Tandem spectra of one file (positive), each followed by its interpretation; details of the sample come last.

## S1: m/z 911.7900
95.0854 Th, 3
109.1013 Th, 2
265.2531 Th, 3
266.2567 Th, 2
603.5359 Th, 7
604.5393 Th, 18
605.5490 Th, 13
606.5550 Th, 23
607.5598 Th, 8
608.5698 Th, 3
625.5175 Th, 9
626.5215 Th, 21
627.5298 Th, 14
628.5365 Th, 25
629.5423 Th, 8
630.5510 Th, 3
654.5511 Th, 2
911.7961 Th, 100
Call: Best ion formula, uncertain: C57H106NaO6+. The selected precursor is its M+2 isotope peak. Confidence 0.67. Observed at 28.9 min.

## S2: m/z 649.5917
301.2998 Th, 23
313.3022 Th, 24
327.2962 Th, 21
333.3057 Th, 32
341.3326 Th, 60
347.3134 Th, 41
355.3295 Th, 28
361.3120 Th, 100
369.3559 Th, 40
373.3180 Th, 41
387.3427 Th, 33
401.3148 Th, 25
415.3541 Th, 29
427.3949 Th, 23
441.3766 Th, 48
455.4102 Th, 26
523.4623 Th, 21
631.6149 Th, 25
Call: A weak lead: CE 18:2, C45H76O2, [M+H]+. Observed at 28.6 min.

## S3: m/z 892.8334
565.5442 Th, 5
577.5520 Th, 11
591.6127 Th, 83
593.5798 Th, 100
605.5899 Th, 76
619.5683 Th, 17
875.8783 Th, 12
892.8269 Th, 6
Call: Best ion formula, uncertain: C56H110NO6+. This scan alone may not settle the call. Observed at 29.0 min.

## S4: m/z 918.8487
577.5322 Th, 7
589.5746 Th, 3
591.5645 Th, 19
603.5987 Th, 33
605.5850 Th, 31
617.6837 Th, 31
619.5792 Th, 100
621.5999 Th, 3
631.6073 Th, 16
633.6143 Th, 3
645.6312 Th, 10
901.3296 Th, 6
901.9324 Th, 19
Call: The ion is C58H112NO6+. This scan alone may not settle the call. Observed at 29.1 min.

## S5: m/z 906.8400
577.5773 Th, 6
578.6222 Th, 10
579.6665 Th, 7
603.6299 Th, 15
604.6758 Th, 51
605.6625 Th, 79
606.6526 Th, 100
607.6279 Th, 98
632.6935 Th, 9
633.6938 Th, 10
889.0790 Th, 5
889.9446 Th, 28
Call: Best ion formula, uncertain: C57H110NO6+. The selected precursor is its M+2 isotope peak. Confidence 0.59. Observed at 28.8 min.

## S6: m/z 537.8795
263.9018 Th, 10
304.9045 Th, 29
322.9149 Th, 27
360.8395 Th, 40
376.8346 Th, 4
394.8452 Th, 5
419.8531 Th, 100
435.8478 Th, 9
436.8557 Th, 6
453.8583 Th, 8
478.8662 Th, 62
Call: Likely inorganic or metal-containing ion. Confidence 0.80. Observed at 29.1 min.

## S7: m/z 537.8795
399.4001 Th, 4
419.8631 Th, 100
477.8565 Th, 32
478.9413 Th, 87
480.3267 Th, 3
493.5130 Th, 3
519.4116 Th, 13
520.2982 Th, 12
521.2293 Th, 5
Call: Likely inorganic or metal-containing ion. Confidence 0.80. Observed at 29.2 min.

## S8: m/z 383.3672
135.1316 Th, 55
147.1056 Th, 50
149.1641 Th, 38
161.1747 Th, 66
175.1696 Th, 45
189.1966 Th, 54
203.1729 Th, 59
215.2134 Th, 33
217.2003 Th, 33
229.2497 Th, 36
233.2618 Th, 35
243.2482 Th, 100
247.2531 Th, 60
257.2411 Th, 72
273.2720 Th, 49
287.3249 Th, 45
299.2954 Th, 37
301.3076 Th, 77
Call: The ion is C28H47+. This scan alone may not settle the call. Some main peaks are unassigned, so the spectrum may be mixed. Observed at 28.9 min.

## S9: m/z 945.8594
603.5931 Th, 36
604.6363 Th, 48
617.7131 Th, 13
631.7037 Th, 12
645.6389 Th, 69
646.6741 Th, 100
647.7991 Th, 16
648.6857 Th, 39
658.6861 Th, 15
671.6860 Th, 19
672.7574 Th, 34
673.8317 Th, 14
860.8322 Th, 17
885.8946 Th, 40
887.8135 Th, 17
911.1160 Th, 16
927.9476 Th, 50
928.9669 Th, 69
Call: Best ion formula, uncertain: C59H113N2O6+. This ion alone may not settle the call. Observed at 29.0 min.

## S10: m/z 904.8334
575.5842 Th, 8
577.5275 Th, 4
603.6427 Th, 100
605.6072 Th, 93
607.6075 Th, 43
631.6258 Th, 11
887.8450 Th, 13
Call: Best ion formula, uncertain: C57H110NO6+. This scan alone may not settle the call. Observed at 29.0 min.

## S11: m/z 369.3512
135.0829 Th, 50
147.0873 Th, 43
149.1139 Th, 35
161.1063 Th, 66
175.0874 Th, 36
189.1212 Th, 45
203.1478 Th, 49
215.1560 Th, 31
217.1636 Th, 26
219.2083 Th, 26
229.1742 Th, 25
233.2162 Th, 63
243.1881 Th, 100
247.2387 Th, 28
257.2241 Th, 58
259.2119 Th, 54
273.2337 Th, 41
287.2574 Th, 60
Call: The ion is C27H45+. This scan alone may not settle the call. Some main peaks are unassigned, so the spectrum may be mixed. Observed at 28.6 min.

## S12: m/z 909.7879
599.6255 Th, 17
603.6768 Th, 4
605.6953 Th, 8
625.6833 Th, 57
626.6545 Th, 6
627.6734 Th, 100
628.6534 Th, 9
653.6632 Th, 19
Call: The ion is C57H106NaO6+. This scan alone may not settle the call. Observed at 28.7 min.

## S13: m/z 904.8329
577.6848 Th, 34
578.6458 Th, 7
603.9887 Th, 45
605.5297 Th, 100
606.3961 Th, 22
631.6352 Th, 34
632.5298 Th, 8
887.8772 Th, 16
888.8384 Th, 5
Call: Best ion formula, uncertain: C57H110NO6+. Some main peaks are unassigned, so the spectrum may be mixed. Observed at 28.7 min.

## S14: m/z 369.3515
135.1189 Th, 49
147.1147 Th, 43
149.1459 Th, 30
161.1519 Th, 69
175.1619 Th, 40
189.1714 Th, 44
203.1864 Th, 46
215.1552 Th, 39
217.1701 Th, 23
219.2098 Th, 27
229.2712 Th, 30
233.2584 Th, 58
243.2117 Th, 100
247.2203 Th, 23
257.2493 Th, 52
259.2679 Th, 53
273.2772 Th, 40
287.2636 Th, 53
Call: Best ion formula, uncertain: C27H45+. Some main peaks are unassigned, so the spectrum may be mixed. Observed at 28.9 min.

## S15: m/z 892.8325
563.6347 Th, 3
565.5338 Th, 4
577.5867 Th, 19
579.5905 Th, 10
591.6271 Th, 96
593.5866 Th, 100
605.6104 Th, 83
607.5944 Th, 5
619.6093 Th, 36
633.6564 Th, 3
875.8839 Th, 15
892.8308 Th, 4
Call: Best ion formula, uncertain: C56H110NO6+. This scan alone may not settle the call. Confidence 0.78. Observed at 29.1 min.
Assigned peaks: 892.8308: C56H110NO6+ precursor | 593.5866: C39H77O3+

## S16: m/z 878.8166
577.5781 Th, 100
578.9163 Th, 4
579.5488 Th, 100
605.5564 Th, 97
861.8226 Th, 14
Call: The ion is C55H108NO6+. This scan alone may not settle the call. Observed at 28.9 min.

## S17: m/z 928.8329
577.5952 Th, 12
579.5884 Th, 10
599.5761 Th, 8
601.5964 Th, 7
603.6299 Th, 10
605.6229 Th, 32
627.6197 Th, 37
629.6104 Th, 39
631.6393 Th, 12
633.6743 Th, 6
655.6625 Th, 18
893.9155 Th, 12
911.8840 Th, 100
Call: Best ion formula, uncertain: C59H110NO6+. Confidence 0.84. Observed at 28.5 min.
Assigned peaks: 655.6625: C42H87O4+ | 631.6393: C43H83O2+ | 629.6104: C39H81O5+ | 605.6229: C41H81O2+ | 599.5761: C41H75O2+ | 579.5884: C42H75+ | 577.5952: C39H77O2+

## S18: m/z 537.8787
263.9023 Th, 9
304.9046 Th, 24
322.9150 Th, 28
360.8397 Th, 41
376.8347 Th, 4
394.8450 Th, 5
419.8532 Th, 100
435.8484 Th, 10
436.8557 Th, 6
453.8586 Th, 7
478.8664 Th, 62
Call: Likely inorganic or metal-containing ion. Confidence 0.80. Observed at 29.0 min.

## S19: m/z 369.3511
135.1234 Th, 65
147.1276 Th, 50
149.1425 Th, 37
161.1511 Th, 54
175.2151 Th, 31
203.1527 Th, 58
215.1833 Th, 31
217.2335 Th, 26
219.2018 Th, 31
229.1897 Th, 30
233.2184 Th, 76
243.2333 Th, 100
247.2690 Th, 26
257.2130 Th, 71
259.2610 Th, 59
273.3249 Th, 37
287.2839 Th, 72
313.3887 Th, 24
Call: The ion is C27H45+. This scan alone may not settle the call. Some main peaks are unassigned, so the spectrum may be mixed. Observed at 28.7 min.

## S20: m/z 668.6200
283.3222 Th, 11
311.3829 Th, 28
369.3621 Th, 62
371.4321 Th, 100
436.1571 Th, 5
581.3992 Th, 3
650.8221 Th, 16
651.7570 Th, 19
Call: Best ion formula, uncertain: C41H82NO5+. This scan alone may not settle the call. Observed at 28.7 min.

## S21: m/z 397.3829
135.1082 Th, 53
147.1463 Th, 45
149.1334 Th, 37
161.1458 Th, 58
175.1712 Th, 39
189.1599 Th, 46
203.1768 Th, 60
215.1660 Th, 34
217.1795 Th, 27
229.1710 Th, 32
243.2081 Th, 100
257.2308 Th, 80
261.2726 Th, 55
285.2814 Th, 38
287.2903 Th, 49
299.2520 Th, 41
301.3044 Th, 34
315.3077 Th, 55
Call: Best ion formula, uncertain: C29H49+. This scan alone may not settle the call. Some main peaks are unassigned, so the spectrum may be mixed. Observed at 29.1 min.

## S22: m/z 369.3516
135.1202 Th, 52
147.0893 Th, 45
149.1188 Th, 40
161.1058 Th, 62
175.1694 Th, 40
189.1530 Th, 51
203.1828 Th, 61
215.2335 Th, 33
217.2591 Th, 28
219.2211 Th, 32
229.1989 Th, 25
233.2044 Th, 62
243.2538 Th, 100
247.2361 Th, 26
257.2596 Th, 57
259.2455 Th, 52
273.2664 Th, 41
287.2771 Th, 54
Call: Best ion formula, uncertain: C27H45+. This scan alone may not settle the call. Some main peaks are unassigned, so the spectrum may be mixed. Observed at 29.1 min.

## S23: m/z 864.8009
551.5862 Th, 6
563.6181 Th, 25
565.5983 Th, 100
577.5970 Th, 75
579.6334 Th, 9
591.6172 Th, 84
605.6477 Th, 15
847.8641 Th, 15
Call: Best ion formula, uncertain: C54H106NO6+. This scan alone may not settle the call. Observed at 28.6 min.

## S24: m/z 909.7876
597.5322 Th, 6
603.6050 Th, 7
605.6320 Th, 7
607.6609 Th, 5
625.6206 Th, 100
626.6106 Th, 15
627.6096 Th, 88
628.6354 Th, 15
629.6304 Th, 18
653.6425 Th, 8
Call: The ion is C57H106NaO6+. This scan alone may not settle the call. Observed at 28.9 min.

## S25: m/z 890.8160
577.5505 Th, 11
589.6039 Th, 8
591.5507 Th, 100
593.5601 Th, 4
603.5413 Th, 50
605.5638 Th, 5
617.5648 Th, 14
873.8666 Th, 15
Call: Best ion formula, uncertain: C56H108NO6+. Observed at 28.5 min.

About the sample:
MS platform: LTQ Velos ETD
Preparation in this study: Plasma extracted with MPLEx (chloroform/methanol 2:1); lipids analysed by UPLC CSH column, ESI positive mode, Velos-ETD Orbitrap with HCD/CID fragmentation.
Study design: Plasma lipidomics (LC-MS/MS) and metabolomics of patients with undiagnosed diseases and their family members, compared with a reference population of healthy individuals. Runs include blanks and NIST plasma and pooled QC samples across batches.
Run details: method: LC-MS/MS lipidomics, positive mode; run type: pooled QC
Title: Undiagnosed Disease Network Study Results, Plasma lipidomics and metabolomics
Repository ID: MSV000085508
